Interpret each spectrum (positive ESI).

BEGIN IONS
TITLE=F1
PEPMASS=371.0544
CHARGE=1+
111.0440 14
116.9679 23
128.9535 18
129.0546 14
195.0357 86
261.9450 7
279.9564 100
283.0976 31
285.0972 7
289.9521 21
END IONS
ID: Likely metal adduct ion. A better scan would help confirm this. tR 0.2 min.

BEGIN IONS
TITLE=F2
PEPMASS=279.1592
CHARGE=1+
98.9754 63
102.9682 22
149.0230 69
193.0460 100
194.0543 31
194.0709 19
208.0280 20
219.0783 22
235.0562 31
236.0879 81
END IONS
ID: Composition C16H23O4+; not identified further. A better scan would help confirm this. tR 0.6 min.

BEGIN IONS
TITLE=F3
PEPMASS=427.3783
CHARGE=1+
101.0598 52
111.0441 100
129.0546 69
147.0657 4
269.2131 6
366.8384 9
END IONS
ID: Likely formula C26H50O4 ([M+H]+, ion C26H51O4+). Likely class: Fatty Acyls. tR 0.6 min.
Annotated peaks: 101.0598 C5H9O2+; 111.0441 C6H7O2+; 129.0546 C6H9O3+; 147.0657 C6H11O4+
Possible structures for C26H50O4 [M+H]+ (probability): bis(8-methylnonyl) hexanedioate, CC(C)CCCCCCCOC(=O)CCCCC(=O)OCCCCCCCC(C)C (0.21); didecyl hexanedioate, CCCCCCCCCCOC(=O)CCCCC(=O)OCCCCCCCCCC (0.08); bis(5-methyl-2-propan-2-ylhexyl) hexanedioate, CC(C)CCC(COC(=O)CCCCC(=O)OCC(CCC(C)C)C(C)C)C(C)C (0.03); not listed (0.68)

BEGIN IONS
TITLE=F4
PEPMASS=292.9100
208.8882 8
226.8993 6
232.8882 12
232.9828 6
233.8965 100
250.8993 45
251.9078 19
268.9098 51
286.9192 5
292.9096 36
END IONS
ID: Likely inorganic or metal-containing ion. tR 0.7 min.

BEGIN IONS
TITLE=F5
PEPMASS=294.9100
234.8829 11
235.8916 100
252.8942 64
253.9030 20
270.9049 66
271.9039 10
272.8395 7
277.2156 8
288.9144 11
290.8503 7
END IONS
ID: Likely inorganic or metal-containing ion. tR 0.8 min.

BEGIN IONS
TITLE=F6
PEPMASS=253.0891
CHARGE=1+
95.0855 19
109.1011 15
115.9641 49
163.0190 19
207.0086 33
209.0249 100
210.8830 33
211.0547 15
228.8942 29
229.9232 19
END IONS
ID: Small ions: 109.1011 C8H13+, 95.0855 C7H11+. tR 0.9 min.

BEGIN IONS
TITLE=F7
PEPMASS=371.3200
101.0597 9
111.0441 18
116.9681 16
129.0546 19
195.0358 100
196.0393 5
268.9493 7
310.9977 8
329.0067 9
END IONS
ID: Small ions: 129.0546 C6H9O3+, 111.0441 C6H7O2+, 101.0597 C5H9O2+. tR 1.2 min.

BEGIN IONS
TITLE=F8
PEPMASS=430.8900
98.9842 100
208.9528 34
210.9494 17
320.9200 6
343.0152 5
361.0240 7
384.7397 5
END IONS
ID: Likely inorganic or metal-containing ion. tR 1.2 min.

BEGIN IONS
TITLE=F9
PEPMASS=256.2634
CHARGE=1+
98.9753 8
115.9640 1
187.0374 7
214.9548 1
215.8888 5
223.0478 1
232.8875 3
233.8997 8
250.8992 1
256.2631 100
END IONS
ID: Ion formula probably C16H34NO+. A better scan would help confirm this. tR 1.3 min.

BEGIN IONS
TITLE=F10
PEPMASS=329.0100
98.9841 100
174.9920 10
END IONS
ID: Candidate ion formulas, none certain: C11H10ClN4O4S+ (score 0.19, explains 70%). tR 1.4 min.

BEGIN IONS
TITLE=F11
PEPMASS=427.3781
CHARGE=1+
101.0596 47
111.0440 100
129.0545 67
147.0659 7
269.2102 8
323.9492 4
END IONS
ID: Likely formula C26H50O4 ([M+H]+, ion C26H51O4+). Likely class: Fatty Acyls. tR 1.7 min.
Annotated peaks: 101.0596 C5H9O2+; 111.0440 C6H7O2+; 129.0545 C6H9O3+; 147.0659 C6H11O4+; 269.2102 C16H29O3+ loss of C10H22O
Possible structures for C26H50O4 [M+H]+ (probability): bis(8-methylnonyl) hexanedioate, CC(C)CCCCCCCOC(=O)CCCCC(=O)OCCCCCCCC(C)C (0.21); didecyl hexanedioate, CCCCCCCCCCOC(=O)CCCCC(=O)OCCCCCCCCCC (0.08); bis(5-methyl-2-propan-2-ylhexyl) hexanedioate, CC(C)CCC(COC(=O)CCCCC(=O)OCC(CCC(C)C)C(C)C)C(C)C (0.03); not listed (0.68)

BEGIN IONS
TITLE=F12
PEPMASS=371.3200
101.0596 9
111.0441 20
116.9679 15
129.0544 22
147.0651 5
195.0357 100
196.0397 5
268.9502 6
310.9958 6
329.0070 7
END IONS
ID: Small ions: 129.0544 C6H9O3+, 111.0441 C6H7O2+, 101.0596 C5H9O2+. tR 2.3 min.

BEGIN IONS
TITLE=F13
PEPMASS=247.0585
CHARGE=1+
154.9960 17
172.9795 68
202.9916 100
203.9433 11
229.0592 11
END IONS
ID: Ion formula probably C6H16O8P+. A better scan would help confirm this. Some main peaks are unassigned, so the spectrum may be mixed. tR 2.6 min.

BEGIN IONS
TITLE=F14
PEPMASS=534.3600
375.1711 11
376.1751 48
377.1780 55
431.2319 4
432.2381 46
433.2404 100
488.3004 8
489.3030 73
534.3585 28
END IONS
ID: Candidate ion formulas, none certain: C31H52NO4S+ (score 0.14, explains 44%). Neutral losses: C2H7N to 489.3030. tR 2.8 min.

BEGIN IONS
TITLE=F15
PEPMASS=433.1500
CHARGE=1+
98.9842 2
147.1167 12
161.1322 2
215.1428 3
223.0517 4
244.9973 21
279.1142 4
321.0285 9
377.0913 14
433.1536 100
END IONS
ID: Small ions: 161.1322 C12H17+, 147.1167 C11H15+. tR 2.9 min.

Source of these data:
Sample origin: Mus musculus
MS platform: LTQ Orbitrap Velos
Material: lung
Method: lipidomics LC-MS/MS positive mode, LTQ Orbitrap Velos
Time: 4 days
Title: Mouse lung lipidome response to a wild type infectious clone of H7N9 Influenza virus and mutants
